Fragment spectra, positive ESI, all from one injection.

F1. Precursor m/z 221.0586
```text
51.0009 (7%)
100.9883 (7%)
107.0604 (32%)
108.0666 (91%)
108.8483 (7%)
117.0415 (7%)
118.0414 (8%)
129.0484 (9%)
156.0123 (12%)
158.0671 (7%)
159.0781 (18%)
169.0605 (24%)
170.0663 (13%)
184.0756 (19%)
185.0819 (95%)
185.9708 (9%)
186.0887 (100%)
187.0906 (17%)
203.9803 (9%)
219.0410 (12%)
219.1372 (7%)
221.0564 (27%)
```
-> C10H10ClN4+; most likely C10H9ClN4 as [M+H]+. No structure assigned. Retention 166 s.
Chance of each structure for C10H9ClN4 [M+H]+: 4-N-(6-chloropyridazin-3-yl)benzene-1,4-diamine, Nc1ccc(Nc2ccc(Cl)nn2)cc1: 0.22; none of these: 0.78
Fragment ions: 107.0604 C6H7N2+; 185.0819 C10H9N4+ (HCl lost); 221.0564 C10H10ClN4+ (precursor)

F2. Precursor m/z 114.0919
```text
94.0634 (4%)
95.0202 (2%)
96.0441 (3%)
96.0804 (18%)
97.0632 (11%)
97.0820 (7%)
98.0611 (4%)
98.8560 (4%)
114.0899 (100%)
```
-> C6H12NO+; most likely C6H11NO as [M+H]+. No structure assigned. This scan alone may not settle the call. Retention 56 s.
Chance of each structure for C6H11NO [M+H]+: Caprolactam, OC1=NCCCCC1: 0.25; 6-aminocyclohex-3-en-1-ol, NC1CC=CCC1O: 0.04; none of these: 0.71
Fragment ions: 96.0804 C6H10N+ (H2O lost); 97.0632 C6H9O+ (NH3 lost); 98.0611 C5H8NO+ (CH4 lost); 114.0899 C6H12NO+ (precursor)

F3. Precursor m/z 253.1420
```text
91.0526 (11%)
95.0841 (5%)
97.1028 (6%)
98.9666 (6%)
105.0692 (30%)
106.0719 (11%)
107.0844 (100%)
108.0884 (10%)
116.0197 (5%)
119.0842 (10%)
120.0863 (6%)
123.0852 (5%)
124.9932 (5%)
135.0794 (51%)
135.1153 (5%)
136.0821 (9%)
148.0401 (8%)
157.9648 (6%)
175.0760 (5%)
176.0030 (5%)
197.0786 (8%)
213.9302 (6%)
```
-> Ion formula probably C14H21O4+. Retention 191 s.
Fragment ions: 91.0526 C7H7+; 95.0841 C7H11+; 105.0692 C8H9+; 107.0844 C8H11+; 119.0842 C9H11+; 135.0794 C9H11O+; 135.1153 C10H15+; 175.0760 C11H11O2+ (C3H10O2 lost); 197.0786 C10H13O4+ (C4H8 lost)

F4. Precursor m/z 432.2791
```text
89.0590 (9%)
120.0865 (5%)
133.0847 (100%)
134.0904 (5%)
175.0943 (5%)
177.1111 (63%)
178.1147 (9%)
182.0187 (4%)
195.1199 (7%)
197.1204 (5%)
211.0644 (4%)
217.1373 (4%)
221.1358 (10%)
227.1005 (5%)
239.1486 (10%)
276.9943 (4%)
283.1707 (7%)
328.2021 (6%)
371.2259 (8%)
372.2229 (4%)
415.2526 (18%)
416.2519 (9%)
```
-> Likely Nonaethylene glycol, OCCOCCOCCOCCOCCOCCOCCOCCOCCO or a close isomer (C18H38O10, [M+NH4]+). Retention 150 s.
Chance of each structure for C18H38O10 [M+NH4]+: Nonaethylene glycol, OCCOCCOCCOCCOCCOCCOCCOCCOCCO: 0.42; none of these: 0.58
Fragment ions: 89.0590 C4H9O2+; 133.0847 C6H13O3+; 177.1111 C8H17O4+; 221.1358 C10H21O5+; 239.1486 C10H23O6+; 371.2259 C16H35O9+ (C2H7NO lost); 372.2229 C15H34NO9+ (C3H8O lost); 415.2526 C18H39O10+ (NH3 lost)

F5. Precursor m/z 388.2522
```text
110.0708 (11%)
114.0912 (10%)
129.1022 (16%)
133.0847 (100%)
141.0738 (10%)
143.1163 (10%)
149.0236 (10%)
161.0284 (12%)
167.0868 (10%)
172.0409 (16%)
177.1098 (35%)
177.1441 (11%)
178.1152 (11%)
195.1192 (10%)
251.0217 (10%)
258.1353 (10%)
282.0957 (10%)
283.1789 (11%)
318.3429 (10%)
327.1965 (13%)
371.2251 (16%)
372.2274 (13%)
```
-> [M+NH4]+ of C16H34O9, probably Octaethylene glycol, OCCOCCOCCOCCOCCOCCOCCOCCO. Retention 144 s.

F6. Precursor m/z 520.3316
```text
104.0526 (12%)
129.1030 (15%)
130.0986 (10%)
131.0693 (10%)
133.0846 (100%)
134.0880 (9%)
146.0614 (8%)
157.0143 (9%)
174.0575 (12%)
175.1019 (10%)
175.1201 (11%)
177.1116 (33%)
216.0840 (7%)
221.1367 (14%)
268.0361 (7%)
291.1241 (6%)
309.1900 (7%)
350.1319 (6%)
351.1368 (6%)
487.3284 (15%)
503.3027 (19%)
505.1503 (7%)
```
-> [M+NH4]+ of C22H46O12; a weak lead is undecaethylene glycol, OCCOCCOCCOCCOCCOCCOCCOCCOCCOCCOCCO or something close to it. Retention 156 s.
Chance of each structure for C22H46O12 [M+NH4]+: undecaethylene glycol, OCCOCCOCCOCCOCCOCCOCCOCCOCCOCCOCCO: 0.47; none of these: 0.53
Fragment ions: 131.0693 C6H11O3+; 133.0846 C6H13O3+; 177.1116 C8H17O4+; 221.1367 C10H21O5+; 503.3027 C22H47O12+ (NH3 lost)

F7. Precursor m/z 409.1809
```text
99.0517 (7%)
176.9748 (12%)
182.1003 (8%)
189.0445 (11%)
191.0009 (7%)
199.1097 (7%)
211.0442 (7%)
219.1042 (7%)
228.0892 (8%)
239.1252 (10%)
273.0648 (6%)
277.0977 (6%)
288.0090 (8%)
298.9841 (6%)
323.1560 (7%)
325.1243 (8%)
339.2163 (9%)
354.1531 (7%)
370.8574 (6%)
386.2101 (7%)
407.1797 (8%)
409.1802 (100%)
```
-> Ion formula probably C16H34KO9+. This ion alone may not settle the call. Retention 146 s.

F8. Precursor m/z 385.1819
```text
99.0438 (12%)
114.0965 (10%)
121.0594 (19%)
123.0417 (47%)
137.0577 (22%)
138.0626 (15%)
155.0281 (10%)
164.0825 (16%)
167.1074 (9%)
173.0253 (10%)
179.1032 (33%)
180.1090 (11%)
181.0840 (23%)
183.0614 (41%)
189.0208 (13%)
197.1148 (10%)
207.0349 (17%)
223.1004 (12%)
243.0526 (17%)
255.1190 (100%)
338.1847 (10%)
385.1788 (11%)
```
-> Ion formula probably C19H29O8+. Much of the strong signal is not assigned to this ion. Retention 212 s.

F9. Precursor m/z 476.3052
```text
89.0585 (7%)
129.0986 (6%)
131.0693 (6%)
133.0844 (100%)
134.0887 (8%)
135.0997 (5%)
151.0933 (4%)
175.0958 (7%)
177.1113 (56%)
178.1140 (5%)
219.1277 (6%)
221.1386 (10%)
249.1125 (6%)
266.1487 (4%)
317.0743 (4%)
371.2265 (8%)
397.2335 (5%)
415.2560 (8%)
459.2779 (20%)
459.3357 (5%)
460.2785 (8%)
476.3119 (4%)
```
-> Likely decaethylene glycol, OCCOCCOCCOCCOCCOCCOCCOCCOCCOCCO or a close isomer (C20H42O11, [M+NH4]+). Retention 153 s.
Chance of each structure for C20H42O11 [M+NH4]+: decaethylene glycol, OCCOCCOCCOCCOCCOCCOCCOCCOCCOCCO: 0.41; none of these: 0.59
Fragment ions: 89.0585 C4H9O2+; 131.0693 C6H11O3+; 133.0844 C6H13O3+; 175.0958 C8H15O4+; 177.1113 C8H17O4+; 221.1386 C10H21O5+; 249.1125 C14H17O4+; 371.2265 C16H35O9+; 459.2779 C20H43O11+ (NH3 lost)

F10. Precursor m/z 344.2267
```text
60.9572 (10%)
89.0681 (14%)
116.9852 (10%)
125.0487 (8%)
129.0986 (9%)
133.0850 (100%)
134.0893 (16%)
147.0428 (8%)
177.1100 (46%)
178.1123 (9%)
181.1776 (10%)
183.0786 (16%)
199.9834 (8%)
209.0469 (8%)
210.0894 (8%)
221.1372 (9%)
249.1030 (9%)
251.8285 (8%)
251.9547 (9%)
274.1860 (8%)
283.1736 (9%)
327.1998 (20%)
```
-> [M+NH4]+ of C14H30O8; best candidate, uncertain: heptaethylene glycol, OCCOCCOCCOCCOCCOCCOCCO. Retention 140 s.
Chance of each structure for C14H30O8 [M+NH4]+: heptaethylene glycol, OCCOCCOCCOCCOCCOCCOCCO: 0.58; none of these: 0.42
Fragment ions: 133.0850 C6H13O3+; 147.0428 C9H7O2+; 177.1100 C8H17O4+; 283.1736 C12H27O7+ (C2H7NO lost); 327.1998 C14H31O8+ (NH3 lost)

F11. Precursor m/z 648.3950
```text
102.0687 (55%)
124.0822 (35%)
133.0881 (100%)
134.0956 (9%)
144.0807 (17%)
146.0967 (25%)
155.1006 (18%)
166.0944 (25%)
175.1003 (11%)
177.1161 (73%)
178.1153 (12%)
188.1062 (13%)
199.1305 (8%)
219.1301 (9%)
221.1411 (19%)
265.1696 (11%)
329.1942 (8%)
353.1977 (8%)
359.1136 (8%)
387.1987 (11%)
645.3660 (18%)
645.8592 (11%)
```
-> Small ions: 146.0967 C10H12N+, 144.0807 C10H10N+. Retention 175 s.

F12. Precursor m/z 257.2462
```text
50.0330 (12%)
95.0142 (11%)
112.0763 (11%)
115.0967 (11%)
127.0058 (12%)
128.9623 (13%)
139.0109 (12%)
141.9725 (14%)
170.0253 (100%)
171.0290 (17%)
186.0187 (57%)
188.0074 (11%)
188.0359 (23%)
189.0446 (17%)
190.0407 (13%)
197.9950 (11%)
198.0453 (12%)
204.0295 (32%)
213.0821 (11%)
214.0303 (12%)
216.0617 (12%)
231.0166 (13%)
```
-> Unassigned. Retention 73 s.

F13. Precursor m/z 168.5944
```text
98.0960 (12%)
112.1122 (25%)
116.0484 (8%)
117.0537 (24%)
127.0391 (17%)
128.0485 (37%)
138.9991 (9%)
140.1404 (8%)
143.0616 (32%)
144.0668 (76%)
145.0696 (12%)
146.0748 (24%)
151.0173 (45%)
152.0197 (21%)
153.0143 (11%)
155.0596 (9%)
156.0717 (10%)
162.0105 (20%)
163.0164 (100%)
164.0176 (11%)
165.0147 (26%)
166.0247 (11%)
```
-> Not annotated. Retention 129 s.

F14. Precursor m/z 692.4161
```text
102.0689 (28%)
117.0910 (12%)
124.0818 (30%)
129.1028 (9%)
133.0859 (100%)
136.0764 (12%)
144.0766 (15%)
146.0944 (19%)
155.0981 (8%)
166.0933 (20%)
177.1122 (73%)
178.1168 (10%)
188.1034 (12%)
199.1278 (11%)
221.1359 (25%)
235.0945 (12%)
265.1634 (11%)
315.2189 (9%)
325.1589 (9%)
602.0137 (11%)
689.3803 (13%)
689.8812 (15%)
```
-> Ion formula probably C42H54N5O4+. This scan alone may not settle the call. Retention 177 s.
Fragment ions: 117.0910 C6H13O2+; 129.1028 C6H13N2O+; 136.0764 C8H10NO+; 144.0766 C5H10N3O2+; 235.0945 C13H15O4+; 265.1634 C13H21N4O2+; 315.2189 C18H27N4O+; 325.1589 C24H21O+

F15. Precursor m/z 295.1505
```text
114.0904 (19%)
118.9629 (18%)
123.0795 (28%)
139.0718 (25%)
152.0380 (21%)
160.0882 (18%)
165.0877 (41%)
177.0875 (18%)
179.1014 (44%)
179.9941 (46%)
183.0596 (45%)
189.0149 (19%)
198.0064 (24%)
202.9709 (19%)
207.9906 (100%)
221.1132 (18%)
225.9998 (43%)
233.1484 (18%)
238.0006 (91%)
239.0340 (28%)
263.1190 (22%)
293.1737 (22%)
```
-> Ion formula probably C16H23O5+. This scan alone may not settle the call. Much of the strong signal is not assigned to this ion. Retention 188 s.

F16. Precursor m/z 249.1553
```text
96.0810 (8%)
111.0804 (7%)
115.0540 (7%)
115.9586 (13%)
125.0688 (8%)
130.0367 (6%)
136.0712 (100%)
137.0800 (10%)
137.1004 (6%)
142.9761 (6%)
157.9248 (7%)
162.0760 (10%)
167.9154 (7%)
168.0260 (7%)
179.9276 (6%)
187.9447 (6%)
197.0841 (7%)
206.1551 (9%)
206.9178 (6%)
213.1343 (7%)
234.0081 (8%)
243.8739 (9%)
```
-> Unknown. Retention 89 s.

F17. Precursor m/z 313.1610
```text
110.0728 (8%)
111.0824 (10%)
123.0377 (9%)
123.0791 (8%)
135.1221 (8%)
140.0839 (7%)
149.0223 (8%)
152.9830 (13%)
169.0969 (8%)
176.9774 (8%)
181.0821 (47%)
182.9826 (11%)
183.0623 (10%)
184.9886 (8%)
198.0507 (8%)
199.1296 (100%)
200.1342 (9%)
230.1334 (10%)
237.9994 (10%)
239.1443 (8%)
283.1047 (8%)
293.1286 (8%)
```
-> Ion formula probably C14H26NaO6+. The call may need more than this one scan. Retention 158 s.
Fragment ions: 123.0791 C8H11O+; 181.0821 C8H14NaO3+; 183.0623 C7H12NaO4+; 199.1296 C9H20NaO3+

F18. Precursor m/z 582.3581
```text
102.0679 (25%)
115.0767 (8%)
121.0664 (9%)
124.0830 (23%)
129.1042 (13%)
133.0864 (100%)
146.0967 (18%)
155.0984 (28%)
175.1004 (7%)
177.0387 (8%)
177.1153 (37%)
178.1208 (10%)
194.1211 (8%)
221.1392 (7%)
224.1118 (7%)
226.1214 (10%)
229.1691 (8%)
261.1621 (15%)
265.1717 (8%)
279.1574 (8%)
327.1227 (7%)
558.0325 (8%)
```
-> Small ions: 146.0967 C10H12N+. Retention 173 s.

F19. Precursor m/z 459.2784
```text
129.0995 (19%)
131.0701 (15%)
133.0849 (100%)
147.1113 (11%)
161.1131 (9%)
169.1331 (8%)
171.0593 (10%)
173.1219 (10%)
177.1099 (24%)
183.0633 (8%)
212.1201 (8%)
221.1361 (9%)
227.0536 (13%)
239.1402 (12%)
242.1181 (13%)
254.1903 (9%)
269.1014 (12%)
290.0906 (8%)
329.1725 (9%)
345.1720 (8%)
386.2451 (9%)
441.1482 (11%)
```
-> [M+H]+ of C20H42O11, probably decaethylene glycol, OCCOCCOCCOCCOCCOCCOCCOCCOCCOCCO. This scan alone may not settle the call. Retention 153 s.
Chance of each structure for C20H42O11 [M+H]+: decaethylene glycol, OCCOCCOCCOCCOCCOCCOCCOCCOCCOCCO: 0.76; CCOC(O)COCCOCCOCCOCCOCCOCCOCCOCCO: 0.03; none of these: 0.21
Fragment ions: 131.0701 C6H11O3+; 133.0849 C6H13O3+; 183.0633 C9H11O4+; 221.1361 C10H21O5+; 227.0536 C10H11O6+; 239.1402 C17H19O+; 345.1720 C13H29O10+

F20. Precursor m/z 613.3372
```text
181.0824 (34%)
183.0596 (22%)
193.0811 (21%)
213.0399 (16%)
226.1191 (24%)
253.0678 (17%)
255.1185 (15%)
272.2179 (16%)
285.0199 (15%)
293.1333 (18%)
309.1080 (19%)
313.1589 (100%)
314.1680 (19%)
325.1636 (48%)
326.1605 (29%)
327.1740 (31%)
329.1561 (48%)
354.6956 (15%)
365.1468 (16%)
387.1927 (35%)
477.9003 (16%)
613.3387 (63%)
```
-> [M+Na]+ of C26H54O14; best candidate, uncertain: HO-PEG13-OH, OCCOCCOCCOCCOCCOCCOCCOCCOCCOCCOCCOCCOCCO. This ion alone may not settle the call. Retention 161 s.
Fragment ions: 213.0399 C9H9O6+; 613.3387 C26H54NaO14+ (precursor)

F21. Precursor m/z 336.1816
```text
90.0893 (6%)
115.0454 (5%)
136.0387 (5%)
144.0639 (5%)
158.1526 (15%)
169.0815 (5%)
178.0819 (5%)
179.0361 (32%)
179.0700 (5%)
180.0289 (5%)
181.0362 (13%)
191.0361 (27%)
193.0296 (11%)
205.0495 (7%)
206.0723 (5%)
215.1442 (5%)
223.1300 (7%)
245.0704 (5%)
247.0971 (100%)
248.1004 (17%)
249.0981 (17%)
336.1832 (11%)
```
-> [M+H]+ of C18H26ClN3O; best candidate, uncertain: Hydroxychloroquine, CCN(CCO)CCCC(C)Nc1ccnc2cc(Cl)ccc12. Likely class: Quinolines and derivatives. Retention 127 s.
Chance of each structure for C18H26ClN3O [M+H]+: Hydroxychloroquine, CCN(CCO)CCCC(C)Nc1ccnc2cc(Cl)ccc12: 0.58; CCN(CCO)CCCC(C)Nc1ccnc2ccc(Cl)cc12: 0.04; none of these: 0.38
Fragment ions: 158.1526 C9H20NO+; 179.0361 C9H8ClN2+; 191.0361 C10H8ClN2+; 206.0723 C12H13ClN+; 247.0971 C14H16ClN2+ (C4H11NO lost); 336.1832 C18H27ClN3O+ (precursor)

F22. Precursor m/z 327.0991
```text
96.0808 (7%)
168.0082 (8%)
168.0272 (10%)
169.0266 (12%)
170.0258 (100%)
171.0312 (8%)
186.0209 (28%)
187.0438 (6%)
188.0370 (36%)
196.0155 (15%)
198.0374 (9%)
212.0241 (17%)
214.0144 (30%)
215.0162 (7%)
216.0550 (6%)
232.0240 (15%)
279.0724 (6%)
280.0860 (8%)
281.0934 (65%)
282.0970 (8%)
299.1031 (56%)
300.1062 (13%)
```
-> Precursor loses CO to 299.1031, CH2O2 to 281.0934. Small ions: 96.0808 C6H10N+. Ranked ion formulas (unconfirmed): C14H19N2O5S+ (score 0.43, explains 88%). Retention 58 s.

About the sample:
Source: Homo sapiens
Instrument: maXis
Study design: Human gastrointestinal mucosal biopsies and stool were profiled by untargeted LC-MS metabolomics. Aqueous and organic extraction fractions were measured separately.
Method: organic extract, maXis
Material: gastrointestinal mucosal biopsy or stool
Title: Human dataset
Keywords: Human, Gastrointestinal tract
MassIVE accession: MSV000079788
